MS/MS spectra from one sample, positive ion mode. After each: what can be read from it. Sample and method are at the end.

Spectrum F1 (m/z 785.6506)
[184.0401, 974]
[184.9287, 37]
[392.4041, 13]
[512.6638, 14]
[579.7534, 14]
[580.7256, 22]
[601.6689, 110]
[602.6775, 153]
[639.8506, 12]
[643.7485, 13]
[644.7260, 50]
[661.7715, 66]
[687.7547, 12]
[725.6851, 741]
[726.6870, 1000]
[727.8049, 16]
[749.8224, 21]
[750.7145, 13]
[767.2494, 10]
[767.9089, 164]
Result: Best ion formula, uncertain: C45H90N2O6P+. A better scan would help confirm this. Observed at 3739 s.

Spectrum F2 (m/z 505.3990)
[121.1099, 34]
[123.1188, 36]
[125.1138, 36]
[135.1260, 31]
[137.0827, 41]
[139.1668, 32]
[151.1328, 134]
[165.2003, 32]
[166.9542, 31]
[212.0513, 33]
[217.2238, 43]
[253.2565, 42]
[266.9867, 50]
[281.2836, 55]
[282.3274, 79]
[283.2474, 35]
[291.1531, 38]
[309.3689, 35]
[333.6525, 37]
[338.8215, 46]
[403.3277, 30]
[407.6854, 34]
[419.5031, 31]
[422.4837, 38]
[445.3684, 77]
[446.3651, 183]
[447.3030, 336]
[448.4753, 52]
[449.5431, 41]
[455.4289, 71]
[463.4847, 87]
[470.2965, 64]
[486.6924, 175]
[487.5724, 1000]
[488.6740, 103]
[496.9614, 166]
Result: Best ion formula, uncertain: C30H53N2O4+. A better scan would help confirm this. Much of the strong signal is not assigned to this ion. Observed at 3742 s.

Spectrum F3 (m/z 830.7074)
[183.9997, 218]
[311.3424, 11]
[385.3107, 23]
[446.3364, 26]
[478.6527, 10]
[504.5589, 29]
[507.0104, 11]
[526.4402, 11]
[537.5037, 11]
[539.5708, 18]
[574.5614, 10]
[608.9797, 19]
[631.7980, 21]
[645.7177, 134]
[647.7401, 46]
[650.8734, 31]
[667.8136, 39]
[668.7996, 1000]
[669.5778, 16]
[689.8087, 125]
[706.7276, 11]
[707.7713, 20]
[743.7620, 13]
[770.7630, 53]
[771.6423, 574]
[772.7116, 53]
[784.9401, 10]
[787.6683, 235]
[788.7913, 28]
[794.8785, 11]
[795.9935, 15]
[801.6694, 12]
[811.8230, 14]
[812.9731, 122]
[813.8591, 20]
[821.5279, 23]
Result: Best ion formula, uncertain: C48H96NO9+. A better scan would help confirm this. Much of the strong signal is not assigned to this ion. Observed at 3756 s.

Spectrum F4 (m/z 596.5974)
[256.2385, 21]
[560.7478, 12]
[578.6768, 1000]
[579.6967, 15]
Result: Best ion formula, uncertain: C38H78NO3+. Much of the strong signal is not assigned to this ion. Observed at 3757 s.

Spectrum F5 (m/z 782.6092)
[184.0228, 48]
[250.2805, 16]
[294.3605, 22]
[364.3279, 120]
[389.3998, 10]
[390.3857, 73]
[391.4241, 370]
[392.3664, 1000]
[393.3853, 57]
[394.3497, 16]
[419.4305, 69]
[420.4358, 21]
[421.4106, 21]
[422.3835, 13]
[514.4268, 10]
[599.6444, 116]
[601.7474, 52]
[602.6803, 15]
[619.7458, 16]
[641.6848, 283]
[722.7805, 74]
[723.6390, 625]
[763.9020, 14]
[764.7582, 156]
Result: Ion formula C45H85NO7P+; adduct and structure open. A better scan would help confirm this. Observed at 3762 s.

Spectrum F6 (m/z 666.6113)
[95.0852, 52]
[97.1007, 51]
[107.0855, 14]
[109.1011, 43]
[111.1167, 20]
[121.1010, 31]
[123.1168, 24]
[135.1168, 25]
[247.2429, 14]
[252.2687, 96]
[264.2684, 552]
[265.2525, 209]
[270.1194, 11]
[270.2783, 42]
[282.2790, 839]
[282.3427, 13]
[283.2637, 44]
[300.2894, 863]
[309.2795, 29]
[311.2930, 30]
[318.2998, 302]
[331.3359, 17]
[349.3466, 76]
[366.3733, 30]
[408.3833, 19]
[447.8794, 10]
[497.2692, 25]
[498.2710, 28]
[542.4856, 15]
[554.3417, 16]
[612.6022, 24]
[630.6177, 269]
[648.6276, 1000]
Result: Low-mass fragments fit 97.1007 C7H13+, 95.0852 C7H11+. Observed at 3764 s.

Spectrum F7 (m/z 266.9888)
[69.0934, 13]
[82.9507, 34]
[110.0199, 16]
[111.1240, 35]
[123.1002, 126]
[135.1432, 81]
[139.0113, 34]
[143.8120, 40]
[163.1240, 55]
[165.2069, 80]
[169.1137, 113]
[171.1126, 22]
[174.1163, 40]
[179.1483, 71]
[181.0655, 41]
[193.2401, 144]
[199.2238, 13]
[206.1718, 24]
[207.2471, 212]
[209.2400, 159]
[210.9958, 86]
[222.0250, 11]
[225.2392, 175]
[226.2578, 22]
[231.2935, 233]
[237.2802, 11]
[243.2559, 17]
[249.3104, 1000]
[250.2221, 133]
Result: Reads as inorganic or metal-containing ion. A better scan would help confirm this. Confidence 0.78. Observed at 3766 s.

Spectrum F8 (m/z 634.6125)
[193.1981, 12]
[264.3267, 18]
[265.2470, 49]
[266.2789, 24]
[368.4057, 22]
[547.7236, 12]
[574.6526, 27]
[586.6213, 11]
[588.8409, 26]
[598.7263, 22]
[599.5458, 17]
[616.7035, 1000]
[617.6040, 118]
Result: Ion formula C41H80NO3+; adduct and structure open. A better scan would help confirm this. Much of the strong signal is not assigned to this ion. Observed at 3769 s.

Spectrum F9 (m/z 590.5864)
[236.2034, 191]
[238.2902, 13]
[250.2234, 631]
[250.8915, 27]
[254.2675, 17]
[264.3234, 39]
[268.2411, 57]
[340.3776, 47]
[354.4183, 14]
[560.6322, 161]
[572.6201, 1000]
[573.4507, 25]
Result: Ion formula C39H76NO2+; adduct and structure open. A better scan would help confirm this. Much of the strong signal is not assigned to this ion. Observed at 3778 s.

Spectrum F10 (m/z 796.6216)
[184.0036, 1000]
[434.3358, 26]
[435.4254, 32]
[436.3386, 14]
[510.4419, 18]
[528.3864, 18]
[612.6226, 13]
[613.6431, 44]
[615.7887, 32]
[616.7822, 10]
[633.7083, 12]
[641.7223, 36]
[655.6536, 208]
[735.8115, 23]
[736.6486, 297]
[737.6048, 287] (C44H84NO5P+•)
[753.6406, 119]
[763.5259, 14]
[778.7257, 18]
Result: A weak lead: PC 38:2, C46H88NO8P, [M+H-H2O]+. Confidence 0.57. Observed at 3785 s.

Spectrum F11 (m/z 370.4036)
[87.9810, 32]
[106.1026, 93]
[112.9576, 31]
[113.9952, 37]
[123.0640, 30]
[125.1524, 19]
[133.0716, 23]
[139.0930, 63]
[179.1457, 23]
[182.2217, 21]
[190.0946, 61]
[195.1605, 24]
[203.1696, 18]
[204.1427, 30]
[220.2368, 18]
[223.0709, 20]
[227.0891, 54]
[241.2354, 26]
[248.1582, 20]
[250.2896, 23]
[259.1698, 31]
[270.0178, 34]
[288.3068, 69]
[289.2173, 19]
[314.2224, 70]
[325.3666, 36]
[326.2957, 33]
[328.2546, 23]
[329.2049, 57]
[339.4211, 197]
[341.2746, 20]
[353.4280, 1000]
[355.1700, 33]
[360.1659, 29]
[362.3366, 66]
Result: Best ion formula, uncertain: C24H52NO+. A better scan would help confirm this. Much of the strong signal is not assigned to this ion. Observed at 3794 s.

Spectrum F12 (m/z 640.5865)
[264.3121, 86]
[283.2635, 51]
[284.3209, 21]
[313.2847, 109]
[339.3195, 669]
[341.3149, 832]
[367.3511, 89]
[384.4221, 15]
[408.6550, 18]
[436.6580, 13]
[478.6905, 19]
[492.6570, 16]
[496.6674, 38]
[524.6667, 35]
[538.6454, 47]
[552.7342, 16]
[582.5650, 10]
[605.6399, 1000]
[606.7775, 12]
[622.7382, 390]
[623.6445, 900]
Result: Ion formula C39H78NO5+; adduct and structure open. A better scan would help confirm this. Much of the strong signal is not assigned to this ion. Observed at 3811 s.

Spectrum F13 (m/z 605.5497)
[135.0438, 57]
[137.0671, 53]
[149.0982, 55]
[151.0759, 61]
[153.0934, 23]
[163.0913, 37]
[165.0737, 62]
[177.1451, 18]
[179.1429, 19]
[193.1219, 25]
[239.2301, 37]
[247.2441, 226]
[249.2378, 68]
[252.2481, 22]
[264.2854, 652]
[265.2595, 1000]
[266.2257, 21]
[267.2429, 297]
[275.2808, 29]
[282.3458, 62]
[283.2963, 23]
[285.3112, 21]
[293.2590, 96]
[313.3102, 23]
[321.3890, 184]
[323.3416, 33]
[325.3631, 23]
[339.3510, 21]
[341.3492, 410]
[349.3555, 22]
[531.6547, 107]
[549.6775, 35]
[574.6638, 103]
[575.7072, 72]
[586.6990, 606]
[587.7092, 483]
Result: Best ion formula, uncertain: C39H73O4+. Much of the strong signal is not assigned to this ion. Observed at 3814 s.

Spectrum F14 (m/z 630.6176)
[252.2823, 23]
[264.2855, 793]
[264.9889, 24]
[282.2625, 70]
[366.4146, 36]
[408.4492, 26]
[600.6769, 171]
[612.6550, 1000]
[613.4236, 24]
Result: Ion formula C42H80NO2+; adduct and structure open. A better scan would help confirm this. Much of the strong signal is not assigned to this ion. Observed at 3821 s.

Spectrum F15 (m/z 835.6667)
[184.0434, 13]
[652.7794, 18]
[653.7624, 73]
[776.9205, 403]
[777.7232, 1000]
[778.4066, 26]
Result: Ion formula C47H93N2NaO6P+; adduct and structure open. A better scan would help confirm this. Much of the strong signal is not assigned to this ion. Observed at 3824 s.

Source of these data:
Sample origin: Homo sapiens
Mass spectrometer: LTQ Orbitrap Velos
Method: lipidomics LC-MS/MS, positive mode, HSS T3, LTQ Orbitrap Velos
Material: primary lung fibroblasts
Treatment: mock infection (no virus)
Time: 36 h
Study: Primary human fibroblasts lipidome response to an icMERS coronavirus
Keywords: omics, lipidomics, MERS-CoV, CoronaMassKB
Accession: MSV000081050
